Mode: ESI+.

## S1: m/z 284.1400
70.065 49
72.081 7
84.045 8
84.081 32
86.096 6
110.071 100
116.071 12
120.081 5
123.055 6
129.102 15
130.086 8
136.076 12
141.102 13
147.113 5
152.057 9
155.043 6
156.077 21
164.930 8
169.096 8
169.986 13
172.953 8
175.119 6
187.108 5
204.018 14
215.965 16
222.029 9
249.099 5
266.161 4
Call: Small ions: 147.113 C6H15N2O2+, 136.076 C8H10NO+, 130.086 C6H12NO2+, 129.102 C6H13N2O+, 123.055 C6H7N2O+, 116.071 C5H10NO2+, 110.071 C5H8N3+, 86.096 C5H12N+, 84.081 C5H10N+, 84.045 C4H6NO+, 72.081 C4H10N+, 70.065 C4H8N+. Often a marker: 110.071 (histidine immonium), 84.081 (lysine or pipecolate immonium), 70.065 (proline immonium); isomers are possible. No formula scored well. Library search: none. Retention time: 14 s.

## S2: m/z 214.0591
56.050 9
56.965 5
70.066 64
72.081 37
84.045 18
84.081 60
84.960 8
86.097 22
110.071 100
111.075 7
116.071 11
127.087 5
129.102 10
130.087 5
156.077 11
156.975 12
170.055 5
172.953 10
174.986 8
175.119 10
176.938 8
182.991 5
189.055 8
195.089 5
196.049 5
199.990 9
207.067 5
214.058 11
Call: Tentatively Citrulline, NC(=O)NCCCC(N)C(=O)O (C6H13N3O3, [M+K]+). Retention time: 16 s.
Fragment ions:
56.050 C3H6N+ (loss of C3H7KN2O3)
70.066 C4H8N+ (loss of C2H5KN2O3)
72.081 C4H10N+ (loss of C2H3KN2O3)
84.045 C4H6NO+ (loss of C2H7KN2O2)
84.081 C5H10N+ (loss of CH3KN2O3)
86.097 C5H12N+ (loss of CHKN2O3)
110.071 C5H8N3+ (loss of CH5KO3)
116.071 C5H10NO2+ (loss of CH3KN2O)
127.087 C6H11N2O+ (loss of H2KNO2)
129.102 C6H13N2O+ (loss of KNO2)
130.087 C6H12NO2+ (loss of HKN2O)
156.077 C6H10N3O2+ (loss of H3KO)
196.049 C6H11KN3O2+ (loss of H2O)
214.058 C6H13KN3O3+ (precursor)
Structure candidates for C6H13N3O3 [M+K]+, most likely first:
Citrulline, NC(=O)NCCCC(N)C(=O)O, p=0.64
other, p=0.36

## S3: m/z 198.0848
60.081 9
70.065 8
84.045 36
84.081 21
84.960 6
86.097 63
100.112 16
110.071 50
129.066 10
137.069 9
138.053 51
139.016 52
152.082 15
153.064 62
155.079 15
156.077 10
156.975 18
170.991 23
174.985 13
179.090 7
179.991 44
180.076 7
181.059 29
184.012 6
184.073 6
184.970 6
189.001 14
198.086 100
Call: Tentatively Citrulline, NC(=O)NCCCC(N)C(=O)O (C6H13N3O3, [M+Na]+). Class: Carboxylic acids and derivatives. Retention time: 17 s.
Fragment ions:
60.081 C3H10N+ (loss of C3H3N2NaO3)
70.065 C4H8N+ (loss of C2H5N2NaO3)
84.045 C4H6NO+ (loss of C2H7N2NaO2)
84.081 C5H10N+ (loss of CH3N2NaO3)
86.097 C5H12N+ (loss of CHN2NaO3)
110.071 C5H8N3+ (loss of CH5NaO3)
129.066 C5H9N2O2+ (loss of CH4NNaO)
137.069 C5H10N2NaO+ (loss of CH3NO2)
138.053 C5H9NNaO2+ (loss of CH4N2O)
153.064 C5H10N2NaO2+ (loss of CH3NO)
155.079 C5H12N2NaO2+ (loss of HNCO)
156.077 C6H10N3O2+ (loss of H3NaO)
181.059 C6H10N2NaO3+ (loss of NH3)
198.086 C6H13N3NaO3+ (precursor)
Structure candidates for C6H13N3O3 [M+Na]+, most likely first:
Citrulline, NC(=O)NCCCC(N)C(=O)O, p=0.65
other, p=0.35

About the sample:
Species: Mus musculus
Mass spectrometer: Q Exactive
Preparation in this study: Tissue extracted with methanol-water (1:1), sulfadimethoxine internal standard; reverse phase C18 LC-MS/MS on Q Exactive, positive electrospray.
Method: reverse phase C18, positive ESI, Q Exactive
Extract: methanol-water (1:1)
Material: caecum
Project: ABX 3D Mouse Plates 1-16
Tags: 3DMouse
Repository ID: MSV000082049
